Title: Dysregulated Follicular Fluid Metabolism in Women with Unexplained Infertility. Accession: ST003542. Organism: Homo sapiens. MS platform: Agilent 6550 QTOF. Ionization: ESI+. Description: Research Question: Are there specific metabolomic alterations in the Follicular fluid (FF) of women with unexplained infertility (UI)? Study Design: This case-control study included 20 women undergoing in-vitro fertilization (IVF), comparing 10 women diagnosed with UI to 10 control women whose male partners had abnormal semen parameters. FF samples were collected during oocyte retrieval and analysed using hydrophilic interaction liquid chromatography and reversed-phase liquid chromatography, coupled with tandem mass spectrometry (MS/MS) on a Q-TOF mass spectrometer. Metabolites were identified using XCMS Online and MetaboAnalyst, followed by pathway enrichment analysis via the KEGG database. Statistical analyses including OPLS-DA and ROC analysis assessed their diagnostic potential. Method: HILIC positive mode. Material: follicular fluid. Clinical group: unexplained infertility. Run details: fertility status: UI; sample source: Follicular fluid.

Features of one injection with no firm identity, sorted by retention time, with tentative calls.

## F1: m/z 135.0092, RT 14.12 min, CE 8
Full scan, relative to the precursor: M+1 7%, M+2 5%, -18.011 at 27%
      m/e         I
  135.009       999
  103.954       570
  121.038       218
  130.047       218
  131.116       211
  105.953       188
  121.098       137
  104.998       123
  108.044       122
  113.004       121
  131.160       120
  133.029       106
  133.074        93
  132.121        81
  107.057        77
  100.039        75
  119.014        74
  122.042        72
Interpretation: Losses from the precursor: CH2O to 104.998. By mass alone: 100.039 C4H6NO2+.

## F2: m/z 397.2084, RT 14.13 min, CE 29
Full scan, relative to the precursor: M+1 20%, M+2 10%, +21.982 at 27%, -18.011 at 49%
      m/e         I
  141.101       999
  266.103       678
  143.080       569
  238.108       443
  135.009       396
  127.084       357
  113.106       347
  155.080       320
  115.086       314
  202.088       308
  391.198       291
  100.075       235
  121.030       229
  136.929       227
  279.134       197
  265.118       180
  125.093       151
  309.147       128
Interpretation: By mass alone: 143.080 C6H11N2O2+, 115.086 C5H11N2O+, 113.106 C6H13N2+.

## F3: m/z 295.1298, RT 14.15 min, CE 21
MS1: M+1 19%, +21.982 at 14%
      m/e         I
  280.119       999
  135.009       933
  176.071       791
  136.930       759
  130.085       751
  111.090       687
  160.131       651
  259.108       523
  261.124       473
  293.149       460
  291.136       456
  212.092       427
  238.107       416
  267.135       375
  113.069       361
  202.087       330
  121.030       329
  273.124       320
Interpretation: Losses from the precursor: CO to 267.135, 2 H2O to 259.108. By mass alone: 113.069 C5H9N2O+.

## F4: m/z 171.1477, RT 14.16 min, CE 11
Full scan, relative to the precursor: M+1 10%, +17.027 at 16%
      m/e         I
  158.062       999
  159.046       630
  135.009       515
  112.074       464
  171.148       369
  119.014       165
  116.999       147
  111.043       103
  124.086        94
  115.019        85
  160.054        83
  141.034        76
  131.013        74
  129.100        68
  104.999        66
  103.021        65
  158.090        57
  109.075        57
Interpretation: Best ion formula, uncertain: C9H19N2O+. The call may need more than this one scan. Some main peaks are unassigned, so the spectrum may be mixed.

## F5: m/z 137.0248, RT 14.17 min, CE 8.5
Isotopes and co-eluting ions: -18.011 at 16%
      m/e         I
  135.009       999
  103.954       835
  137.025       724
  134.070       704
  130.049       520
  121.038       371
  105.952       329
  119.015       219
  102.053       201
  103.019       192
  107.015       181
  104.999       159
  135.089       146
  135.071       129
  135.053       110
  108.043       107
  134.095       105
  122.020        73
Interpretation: Best ion formula, uncertain: C4H9O3S+. This scan alone may not settle the call. Some main peaks are unassigned, so the spectrum may be mixed.

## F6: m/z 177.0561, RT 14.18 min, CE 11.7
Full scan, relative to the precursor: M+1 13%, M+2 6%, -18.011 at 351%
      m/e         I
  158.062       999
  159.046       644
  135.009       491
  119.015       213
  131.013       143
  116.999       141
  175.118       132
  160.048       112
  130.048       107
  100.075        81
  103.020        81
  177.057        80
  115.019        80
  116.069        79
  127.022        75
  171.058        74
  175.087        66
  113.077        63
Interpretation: Probably not a sample metabolite as such: aluminium adduct ion, AlC5H12NO4+. This scan alone may not settle the call.

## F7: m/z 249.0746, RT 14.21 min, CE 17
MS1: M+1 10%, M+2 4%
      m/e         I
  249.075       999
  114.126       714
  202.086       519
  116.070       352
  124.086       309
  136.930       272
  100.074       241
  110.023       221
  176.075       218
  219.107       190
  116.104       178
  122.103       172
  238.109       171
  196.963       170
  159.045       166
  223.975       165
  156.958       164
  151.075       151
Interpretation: By mass alone: 116.070 C5H10NO2+, 110.023 C5H4NO2+.

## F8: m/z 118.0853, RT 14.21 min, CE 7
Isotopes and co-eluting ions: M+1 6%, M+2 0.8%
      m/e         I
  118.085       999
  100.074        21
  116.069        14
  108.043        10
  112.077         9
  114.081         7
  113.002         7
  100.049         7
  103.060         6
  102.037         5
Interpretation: Composition C5H12NO2+; not identified further.

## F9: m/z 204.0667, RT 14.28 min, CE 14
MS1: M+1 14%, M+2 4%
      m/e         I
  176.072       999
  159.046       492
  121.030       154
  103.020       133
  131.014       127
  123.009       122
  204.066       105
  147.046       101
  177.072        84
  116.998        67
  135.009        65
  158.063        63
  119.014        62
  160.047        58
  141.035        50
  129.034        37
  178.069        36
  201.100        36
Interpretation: Candidate ion formulas, none certain: C8H14NO3S+, score 0.86. If C8H14NO3S+: fragment formulas: 176.072 C7H14NO2S+, 159.046 C7H11O2S+, 158.063 C7H12NOS+, 147.046 C6H11O2S+, 141.035 C7H9OS+, 131.014 C5H7O2S+, 119.014 C4H7O2S+, 103.020 C4H7OS+. Losses from the precursor: CO to 176.072, CH3NO to 159.046.

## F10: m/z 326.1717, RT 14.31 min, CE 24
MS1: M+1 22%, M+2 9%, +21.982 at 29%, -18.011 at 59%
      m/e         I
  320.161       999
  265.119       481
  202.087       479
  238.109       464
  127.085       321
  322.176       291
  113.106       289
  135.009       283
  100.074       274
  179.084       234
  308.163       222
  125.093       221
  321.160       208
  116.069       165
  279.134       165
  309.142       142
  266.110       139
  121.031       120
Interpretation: By mass alone: 116.069 C5H10NO2+, 113.106 C6H13N2+.

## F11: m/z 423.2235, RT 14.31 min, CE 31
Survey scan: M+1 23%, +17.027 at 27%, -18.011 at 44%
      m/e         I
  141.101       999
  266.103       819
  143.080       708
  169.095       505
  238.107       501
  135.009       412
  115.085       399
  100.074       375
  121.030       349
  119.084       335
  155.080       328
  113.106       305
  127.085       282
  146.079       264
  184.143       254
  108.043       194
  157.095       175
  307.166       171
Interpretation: By mass alone: 143.080 C6H11N2O2+, 119.084 C9H11+, 115.085 C5H11N2O+, 113.106 C6H13N2+.

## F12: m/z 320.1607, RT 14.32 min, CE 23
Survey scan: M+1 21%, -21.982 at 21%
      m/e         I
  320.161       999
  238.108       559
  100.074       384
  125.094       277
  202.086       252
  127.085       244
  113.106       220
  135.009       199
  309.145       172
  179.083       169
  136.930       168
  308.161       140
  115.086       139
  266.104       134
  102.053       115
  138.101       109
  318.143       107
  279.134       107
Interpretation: By mass alone: 138.101 C7H12N3+, 115.086 C5H11N2O+, 113.106 C6H13N2+, 102.053 C4H8NO2+.

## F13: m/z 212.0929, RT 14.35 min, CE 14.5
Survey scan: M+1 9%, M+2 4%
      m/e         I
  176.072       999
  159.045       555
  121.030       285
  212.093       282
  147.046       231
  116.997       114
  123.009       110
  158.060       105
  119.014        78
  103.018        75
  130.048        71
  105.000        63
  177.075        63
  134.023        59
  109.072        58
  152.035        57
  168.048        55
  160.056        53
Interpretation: Candidate ion formulas, none certain: C7H18NO4S+, score 0.17. Losses from the precursor: 2 H2O to 176.072, C3H9NO2 to 121.030.

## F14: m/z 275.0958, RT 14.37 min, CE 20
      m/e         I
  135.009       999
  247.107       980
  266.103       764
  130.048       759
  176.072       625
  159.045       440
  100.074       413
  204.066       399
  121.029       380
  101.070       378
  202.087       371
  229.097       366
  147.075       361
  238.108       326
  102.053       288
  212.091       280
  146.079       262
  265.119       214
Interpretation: By mass alone: 147.075 C5H11N2O3+, 146.079 C6H12NO3+, 130.048 C5H8NO3+, 101.070 C4H9N2O+.

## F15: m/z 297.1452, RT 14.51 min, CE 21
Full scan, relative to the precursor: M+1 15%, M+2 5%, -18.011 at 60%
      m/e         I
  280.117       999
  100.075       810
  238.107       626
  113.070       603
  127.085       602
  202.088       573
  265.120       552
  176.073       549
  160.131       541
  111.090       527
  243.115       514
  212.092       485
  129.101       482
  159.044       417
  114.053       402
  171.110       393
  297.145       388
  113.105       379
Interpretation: Candidate ion formulas, none certain: C11H25N2O5S+, score 0.46. Losses from the precursor: NH3 to 280.117, CH4O to 265.120, 3 H2O to 243.115. By mass alone: 129.101 C6H13N2O+, 113.070 C5H9N2O+, 111.090 C6H11N2+.

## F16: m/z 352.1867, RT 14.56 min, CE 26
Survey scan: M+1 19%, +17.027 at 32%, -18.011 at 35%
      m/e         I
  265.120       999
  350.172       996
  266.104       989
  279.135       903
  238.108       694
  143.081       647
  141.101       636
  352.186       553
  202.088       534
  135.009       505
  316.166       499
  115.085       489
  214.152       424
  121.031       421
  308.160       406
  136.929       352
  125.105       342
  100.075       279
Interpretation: Candidate ion formulas, none certain: C14H30N3O5S+, score 0.57. The first would be C14H29N3O5S as [M+H]+. If C14H30N3O5S+: assigned ions: 316.166 C14H26N3O3S+, 308.160 C12H26N3O4S+, 279.135 C11H23N2O4S+, 266.104 C10H20NO5S+, 265.120 C10H21N2O4S+, 238.108 C9H20NO4S+, 202.088 C9H16NO2S+, 143.081 C6H11N2O2+, 141.101 C7H13N2O+, 121.031 C4H9O2S+, 115.085 C5H11N2O+, 100.075 C5H10NO+. Losses from the precursor: 2 H2O to 316.166.

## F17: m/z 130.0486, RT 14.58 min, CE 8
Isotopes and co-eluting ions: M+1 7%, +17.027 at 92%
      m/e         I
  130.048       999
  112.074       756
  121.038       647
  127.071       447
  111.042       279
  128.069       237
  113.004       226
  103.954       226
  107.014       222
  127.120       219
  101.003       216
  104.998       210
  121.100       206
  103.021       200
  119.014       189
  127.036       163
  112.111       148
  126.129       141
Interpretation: Best ion formula, uncertain: C5H8NO3+. Some main peaks are unassigned, so the spectrum may be mixed.

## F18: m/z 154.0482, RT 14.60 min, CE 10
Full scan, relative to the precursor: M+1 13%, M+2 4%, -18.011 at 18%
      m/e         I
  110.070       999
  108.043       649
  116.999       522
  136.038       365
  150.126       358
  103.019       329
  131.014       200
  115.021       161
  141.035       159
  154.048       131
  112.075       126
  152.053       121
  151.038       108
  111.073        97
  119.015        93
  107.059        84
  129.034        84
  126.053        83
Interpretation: Best ion formula, uncertain: C7H8NO3+. The call may need more than this one scan. Some main peaks are unassigned, so the spectrum may be mixed.

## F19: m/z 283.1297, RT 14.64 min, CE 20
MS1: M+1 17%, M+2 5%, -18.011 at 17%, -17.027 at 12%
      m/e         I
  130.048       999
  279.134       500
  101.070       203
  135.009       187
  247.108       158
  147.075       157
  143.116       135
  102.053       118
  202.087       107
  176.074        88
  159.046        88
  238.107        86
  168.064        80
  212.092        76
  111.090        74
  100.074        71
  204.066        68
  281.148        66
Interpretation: Likely formula C10H22N2O5S ([M+H]+, ion C10H23N2O5S+). This scan alone may not settle the call.
Peak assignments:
100.074 C5H10NO+ loss of C5H13NO4S
101.070 C4H9N2O+ loss of C6H14O4S
111.090 C6H11N2+ loss of C4H12O5S
130.048 C5H8NO3+ loss of C5H15NO2S
147.075 C5H11N2O3+ loss of C5H12O2S
159.046 C7H11O2S+ loss of C3H12N2O3
168.064 C8H10NO3+ loss of C2H13NO2S
202.087 C9H16NO2S+ loss of CH7NO3
204.066 C8H14NO3S+ loss of C2H9NO2
247.108 C10H19N2O3S+ loss of 2 H2O

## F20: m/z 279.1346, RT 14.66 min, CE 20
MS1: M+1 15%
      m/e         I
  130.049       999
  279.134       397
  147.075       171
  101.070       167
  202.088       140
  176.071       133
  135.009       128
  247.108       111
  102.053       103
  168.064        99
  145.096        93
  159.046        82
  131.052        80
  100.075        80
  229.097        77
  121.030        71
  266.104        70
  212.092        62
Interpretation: Candidate ion formulas, none certain: C11H23N2O4S+, score 0.19. Losses from the precursor: CH4O to 247.108. By mass alone: 147.075 C5H11N2O3+, 130.049 C5H8NO3+, 101.070 C4H9N2O+.

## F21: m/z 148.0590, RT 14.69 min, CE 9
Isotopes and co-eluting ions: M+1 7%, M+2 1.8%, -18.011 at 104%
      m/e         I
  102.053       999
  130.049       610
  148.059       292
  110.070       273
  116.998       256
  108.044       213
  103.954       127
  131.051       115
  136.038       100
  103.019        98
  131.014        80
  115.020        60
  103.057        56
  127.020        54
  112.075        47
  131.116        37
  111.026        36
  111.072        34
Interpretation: [M+H]+ of C5H9NO4; best candidate, uncertain: glutamic acid, NC(CCC(=O)O)C(=O)O. Class: Carboxylic acids and derivatives.
Peak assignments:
102.053 C4H8NO2+ loss of CH2O2
130.049 C5H8NO3+ loss of H2O
148.059 C5H10NO4+ (precursor)
Candidates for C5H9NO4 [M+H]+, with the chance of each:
glutamic acid, NC(CCC(=O)O)C(=O)O, p=70%
something else, p=30%

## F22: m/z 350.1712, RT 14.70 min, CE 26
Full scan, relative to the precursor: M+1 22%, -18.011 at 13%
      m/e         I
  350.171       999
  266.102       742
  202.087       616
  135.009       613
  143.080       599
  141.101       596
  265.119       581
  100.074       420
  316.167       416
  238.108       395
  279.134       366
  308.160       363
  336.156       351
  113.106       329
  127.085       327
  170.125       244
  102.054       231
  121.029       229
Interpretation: Candidate ion formulas, none certain: C14H28N3O5S+, score 0.10. Losses from the precursor: C2H2O to 308.160. By mass alone: 143.080 C6H11N2O2+, 113.106 C6H13N2+, 102.054 C4H8NO2+.

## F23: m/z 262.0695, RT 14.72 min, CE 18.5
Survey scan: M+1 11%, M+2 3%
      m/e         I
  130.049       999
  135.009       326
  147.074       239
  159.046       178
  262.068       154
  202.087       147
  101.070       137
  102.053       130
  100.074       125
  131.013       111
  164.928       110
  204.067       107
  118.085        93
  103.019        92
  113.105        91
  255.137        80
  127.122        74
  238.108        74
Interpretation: By mass alone: 147.074 C5H11N2O3+, 130.049 C5H8NO3+, 118.085 C5H12NO2+, 101.070 C4H9N2O+.

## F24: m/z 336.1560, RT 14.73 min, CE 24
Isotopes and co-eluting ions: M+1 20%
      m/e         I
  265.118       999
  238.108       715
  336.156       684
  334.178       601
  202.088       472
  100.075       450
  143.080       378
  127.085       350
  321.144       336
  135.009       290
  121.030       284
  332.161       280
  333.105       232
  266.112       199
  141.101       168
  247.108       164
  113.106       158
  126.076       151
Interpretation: By mass alone: 143.080 C6H11N2O2+, 113.106 C6H13N2+.

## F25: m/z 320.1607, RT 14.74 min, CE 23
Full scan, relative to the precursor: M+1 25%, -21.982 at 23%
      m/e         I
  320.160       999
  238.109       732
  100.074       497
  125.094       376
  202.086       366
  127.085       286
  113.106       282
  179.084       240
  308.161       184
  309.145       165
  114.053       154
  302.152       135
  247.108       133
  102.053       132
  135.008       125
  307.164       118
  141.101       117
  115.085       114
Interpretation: Candidate ion formulas, none certain: C13H26N3O4S+, score 0.51. The first would be C13H25N3O4S as [M+H]+. If C13H26N3O4S+: main product ions: 302.152 C13H24N3O3S+, 247.108 C10H19N2O3S+, 238.109 C9H20NO4S+, 179.084 C6H15N2O2S+, 141.101 C7H13N2O+, 127.085 C6H11N2O+, 115.085 C5H11N2O+, 113.106 C6H13N2+, 100.074 C5H10NO+.
